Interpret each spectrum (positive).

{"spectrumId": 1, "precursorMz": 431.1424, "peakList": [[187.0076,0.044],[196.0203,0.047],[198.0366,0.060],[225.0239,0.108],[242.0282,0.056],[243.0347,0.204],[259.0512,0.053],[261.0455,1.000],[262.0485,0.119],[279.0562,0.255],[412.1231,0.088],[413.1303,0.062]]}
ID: Reads as metal adduct ion. (p = 0.59). Retention time: 3.5 min.

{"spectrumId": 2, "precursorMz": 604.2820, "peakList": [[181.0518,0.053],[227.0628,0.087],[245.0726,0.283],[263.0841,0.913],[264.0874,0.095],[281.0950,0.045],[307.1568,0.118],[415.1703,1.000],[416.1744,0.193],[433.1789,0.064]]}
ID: Tentative composition C30H39N5NaO7+. Another ion of the same compound would help confirm this. (p = 0.65). Retention time: 3.6 min.

{"spectrumId": 3, "precursorMz": 225.1519, "peakList": [[98.9761,0.150],[99.0456,0.138,"C5H7O2+"],[105.0724,0.182],[107.0875,0.124,"C8H11+"],[109.0680,0.150],[109.1019,0.135,"C8H13+"],[119.0865,0.144,"C9H11+"],[121.0665,0.219,"C8H9O+"],[123.0820,0.310,"C8H11O+"],[133.1022,0.142,"C10H13+ (loss of C3H8O3)"],[135.0819,0.225,"C9H11O+ (loss of C4H10O2)"],[137.0990,0.232],[149.0614,0.111],[149.0993,0.460],[150.1045,0.249],[189.1316,0.138],[207.1404,1.000,"C13H19O2+ (loss of H2O)"],[208.1479,0.116]]}
ID: Likely formula C13H20O3 ([M+H]+, ion C13H21O3+). A better scan would help confirm this. (p = 0.85). Retention time: 3.6 min.

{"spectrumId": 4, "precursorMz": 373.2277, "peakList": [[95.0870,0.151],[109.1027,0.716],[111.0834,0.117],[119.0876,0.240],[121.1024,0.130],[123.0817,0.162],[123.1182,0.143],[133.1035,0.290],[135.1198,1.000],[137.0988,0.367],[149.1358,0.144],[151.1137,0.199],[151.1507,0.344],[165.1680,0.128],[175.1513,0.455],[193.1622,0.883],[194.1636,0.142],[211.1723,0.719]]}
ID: Composition C19H33O7+; not identified further. A better scan would help confirm this. Much of the strong signal is not assigned to this ion. Retention time: 3.6 min.

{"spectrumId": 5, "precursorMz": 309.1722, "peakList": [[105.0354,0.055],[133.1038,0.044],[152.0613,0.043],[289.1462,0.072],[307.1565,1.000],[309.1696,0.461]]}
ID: Tentative composition C15H26NaO5+. A better scan would help confirm this. Much of the strong signal is not assigned to this ion. Retention time: 3.6 min.

{"spectrumId": 6, "precursorMz": 479.2354, "peakList": [[107.0512,1.000,"C7H7O+"],[108.0549,0.089],[133.0673,0.286],[145.0674,0.065],[147.0830,0.147],[149.0623,0.070],[161.0989,0.070],[173.0629,0.057],[187.1147,0.302],[188.1183,0.043],[281.1579,0.154]]}
ID: Tentative composition C25H35O9+. A better scan would help confirm this. (p = 0.75). Retention time: 3.6 min.
Ranked candidates for C25H34O9 [M+H]+: OCC1OC(OC(CCc2ccc(O)cc2)CC(O)CCc2ccc(O)cc2)C(O)C(O)C1O (0.14); none of these (0.86)

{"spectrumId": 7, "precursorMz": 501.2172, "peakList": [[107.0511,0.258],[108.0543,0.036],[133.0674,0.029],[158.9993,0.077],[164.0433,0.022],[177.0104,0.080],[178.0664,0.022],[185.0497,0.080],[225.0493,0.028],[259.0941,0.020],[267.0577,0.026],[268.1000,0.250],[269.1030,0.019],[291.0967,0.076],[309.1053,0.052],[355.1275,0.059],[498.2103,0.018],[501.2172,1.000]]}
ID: Composition C25H34NaO9+; not identified further. Another ion of the same compound would help confirm this. Retention time: 3.6 min.

{"spectrumId": 8, "precursorMz": 315.1642, "peakList": [[105.0362,0.385],[105.0711,0.064,"C8H9+"],[106.0388,0.051],[107.0515,0.744,"C7H7O+"],[108.0557,0.065],[133.0671,0.437,"C9H9O+"],[149.0620,1.000,"C9H9O2+"],[150.0663,0.102],[215.0278,0.049],[237.0981,0.055]]}
ID: [M+H]+ of C19H22O4; probably Platyphyllonol, O=C(CCc1ccc(O)cc1)CC(O)CCc1ccc(O)cc1 or a near isomer. A better scan would help confirm this. (p = 0.72). Retention time: 3.7 min.
Ranked candidates for C19H22O4 [M+H]+: Platyphyllonol, O=C(CCc1ccc(O)cc1)CC(O)CCc1ccc(O)cc1 (0.34); none of these (0.66)

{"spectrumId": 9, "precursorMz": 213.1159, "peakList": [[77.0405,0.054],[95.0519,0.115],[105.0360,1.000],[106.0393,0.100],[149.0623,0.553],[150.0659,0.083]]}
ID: Tentative composition C11H17O4+. A better scan would help confirm this. Much of the strong signal is not assigned to this ion. Retention time: 3.7 min.

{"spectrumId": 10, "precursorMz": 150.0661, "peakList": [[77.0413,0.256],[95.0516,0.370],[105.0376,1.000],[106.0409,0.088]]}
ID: Tentative composition C7H8N3O+. A better scan would help confirm this. Much of the strong signal is not assigned to this ion. Retention time: 3.7 min.

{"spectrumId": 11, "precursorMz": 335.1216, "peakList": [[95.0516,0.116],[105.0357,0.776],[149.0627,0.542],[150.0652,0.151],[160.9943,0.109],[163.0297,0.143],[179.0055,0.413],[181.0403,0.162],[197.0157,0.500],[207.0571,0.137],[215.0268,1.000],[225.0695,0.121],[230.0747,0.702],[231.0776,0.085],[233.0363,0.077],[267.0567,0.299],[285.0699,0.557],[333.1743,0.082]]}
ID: Reads as metal adduct ion. (p = 0.66). Retention time: 3.7 min.

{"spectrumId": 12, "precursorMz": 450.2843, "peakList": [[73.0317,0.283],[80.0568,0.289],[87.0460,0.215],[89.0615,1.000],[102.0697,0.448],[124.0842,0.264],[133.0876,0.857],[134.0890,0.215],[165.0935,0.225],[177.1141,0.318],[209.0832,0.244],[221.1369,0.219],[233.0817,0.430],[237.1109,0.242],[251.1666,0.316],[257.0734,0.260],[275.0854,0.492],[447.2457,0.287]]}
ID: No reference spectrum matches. Formula: undetermined. Small ions: 89.0615 C4H9O2+, 87.0460 C4H7O2+. Retention time: 3.8 min.

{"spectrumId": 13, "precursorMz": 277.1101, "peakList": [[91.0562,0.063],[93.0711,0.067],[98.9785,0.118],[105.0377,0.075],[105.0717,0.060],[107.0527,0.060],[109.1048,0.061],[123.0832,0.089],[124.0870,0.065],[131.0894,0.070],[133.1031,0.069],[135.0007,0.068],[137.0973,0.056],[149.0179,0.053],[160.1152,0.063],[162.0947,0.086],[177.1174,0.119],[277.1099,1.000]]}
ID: Tentative composition C15H17O5+. A better scan would help confirm this. Retention time: 3.9 min.

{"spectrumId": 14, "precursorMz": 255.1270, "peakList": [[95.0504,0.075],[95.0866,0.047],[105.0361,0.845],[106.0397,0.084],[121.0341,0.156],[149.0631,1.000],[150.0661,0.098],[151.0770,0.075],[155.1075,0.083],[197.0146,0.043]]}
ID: Tentative composition C13H19O5+. A better scan would help confirm this. Much of the strong signal is not assigned to this ion. Retention time: 3.9 min.

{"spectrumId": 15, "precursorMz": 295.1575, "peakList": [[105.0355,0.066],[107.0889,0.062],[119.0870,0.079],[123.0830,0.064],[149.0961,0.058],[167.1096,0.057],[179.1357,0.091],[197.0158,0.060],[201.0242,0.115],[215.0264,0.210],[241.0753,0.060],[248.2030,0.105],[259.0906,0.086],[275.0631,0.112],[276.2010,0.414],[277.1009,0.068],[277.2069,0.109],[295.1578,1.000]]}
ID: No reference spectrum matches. Formula: undetermined. Retention time: 4.0 min.

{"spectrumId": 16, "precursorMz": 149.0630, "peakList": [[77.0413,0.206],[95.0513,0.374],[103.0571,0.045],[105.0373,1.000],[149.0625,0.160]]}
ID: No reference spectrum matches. Candidate ion formulas, none certain: C6H13O2S+ (score 0.76, explains 93%). Assuming C6H13O2S+: main product ions: 105.0373 C4H9OS+, 103.0571 C5H11S+, 95.0513 C6H7O+, 77.0413 C3H9S+. Retention time: 4.0 min.

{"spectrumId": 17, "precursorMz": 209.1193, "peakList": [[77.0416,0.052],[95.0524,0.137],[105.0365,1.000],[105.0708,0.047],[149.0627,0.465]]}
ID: Tentative composition C12H17O3+. A better scan would help confirm this. Much of the strong signal is not assigned to this ion. Retention time: 4.0 min.

{"spectrumId": 18, "precursorMz": 283.1749, "peakList": [[105.0384,0.041],[107.0514,1.000,"C7H7O+"],[108.0537,0.127],[109.1066,0.054],[119.0883,0.048],[133.0673,0.104],[147.0827,0.081,"C10H11O+"],[215.0268,0.057]]}
ID: Tentative composition C12H27O7+. May be an in-source fragment. (p = 0.74). Retention time: 4.1 min.

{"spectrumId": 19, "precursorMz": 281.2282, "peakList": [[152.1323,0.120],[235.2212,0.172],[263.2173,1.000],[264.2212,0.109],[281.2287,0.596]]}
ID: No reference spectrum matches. Formula: undetermined. Neutral losses: H2O to 263.2173, CH2O2 to 235.2212. Retention time: 4.1 min.

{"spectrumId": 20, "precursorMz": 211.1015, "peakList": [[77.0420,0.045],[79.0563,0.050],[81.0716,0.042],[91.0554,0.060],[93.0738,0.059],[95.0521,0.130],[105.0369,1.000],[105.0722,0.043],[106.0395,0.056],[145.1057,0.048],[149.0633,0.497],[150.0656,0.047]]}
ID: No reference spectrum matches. Candidate ion formulas, none certain: C8H19O4S+ (score 0.25, explains 65%). Small ions: 79.0563 C6H7+. Retention time: 4.1 min.

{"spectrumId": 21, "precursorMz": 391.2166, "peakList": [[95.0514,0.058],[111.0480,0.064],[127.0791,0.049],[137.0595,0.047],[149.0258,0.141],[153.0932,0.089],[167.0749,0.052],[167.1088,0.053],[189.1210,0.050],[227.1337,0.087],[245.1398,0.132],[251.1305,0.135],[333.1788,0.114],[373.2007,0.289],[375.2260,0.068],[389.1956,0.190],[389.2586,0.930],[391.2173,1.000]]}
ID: Tentative composition C22H31O6+. A better scan would help confirm this. Retention time: 4.2 min.

{"spectrumId": 22, "precursorMz": 407.2120, "peakList": [[105.0345,0.056,"C7H5O+"],[125.0959,0.058,"C8H13O+"],[149.0648,0.062],[163.1165,0.044],[167.0727,0.056,"C9H11O3+"],[219.1539,0.054],[227.1312,0.065,"C12H19O4+"],[233.1205,0.116,"C14H17O3+"],[237.1634,0.127,"C18H21+"],[251.1309,1.000,"C14H19O4+"],[252.1339,0.142],[257.0513,0.082],[265.1470,0.172,"C15H21O4+"],[293.1434,0.223],[389.2053,0.060],[405.1936,0.117],[405.2366,0.151],[407.2120,0.506,"C22H31O7+ (precursor)"]]}
ID: Tentative composition C22H31O7+. A better scan would help confirm this. (p = 0.81). Retention time: 4.2 min.

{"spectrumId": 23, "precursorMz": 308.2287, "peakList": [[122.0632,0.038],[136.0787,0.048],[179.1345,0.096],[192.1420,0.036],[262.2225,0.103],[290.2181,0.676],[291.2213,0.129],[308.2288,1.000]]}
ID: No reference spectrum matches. Formula: undetermined. Neutral losses: H2O to 290.2181, CH2O2 to 262.2225. Retention time: 4.2 min.

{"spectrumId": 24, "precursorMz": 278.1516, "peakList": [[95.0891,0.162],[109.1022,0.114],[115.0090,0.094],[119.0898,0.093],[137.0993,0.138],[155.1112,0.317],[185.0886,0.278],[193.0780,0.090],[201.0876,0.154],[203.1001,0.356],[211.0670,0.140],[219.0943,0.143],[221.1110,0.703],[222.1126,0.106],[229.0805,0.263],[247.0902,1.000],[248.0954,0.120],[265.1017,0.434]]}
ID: Tentative composition C17H21NNaO+. Another ion of the same compound would help confirm this. Much of the strong signal is not assigned to this ion. Retention time: 4.2 min.

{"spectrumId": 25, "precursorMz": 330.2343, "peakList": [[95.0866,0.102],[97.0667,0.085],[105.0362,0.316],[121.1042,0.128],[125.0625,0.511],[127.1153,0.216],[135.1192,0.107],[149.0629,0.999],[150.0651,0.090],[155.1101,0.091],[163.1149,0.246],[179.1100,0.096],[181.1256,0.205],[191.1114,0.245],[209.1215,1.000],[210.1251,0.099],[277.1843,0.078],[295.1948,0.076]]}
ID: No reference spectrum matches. Formula: undetermined. Small ions: 135.1192 C10H15+, 97.0667 C6H9O+, 95.0866 C7H11+. Retention time: 4.3 min.

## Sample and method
Organism or sample type: Homo sapiens
Acquired on: maXis
Preparation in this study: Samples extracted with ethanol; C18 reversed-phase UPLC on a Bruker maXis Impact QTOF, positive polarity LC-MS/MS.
Sample metadata: material: oral cavity swab; method: C18 RP-UPLC maXis Impact positive mode; clinical group: healthy late preterm infant
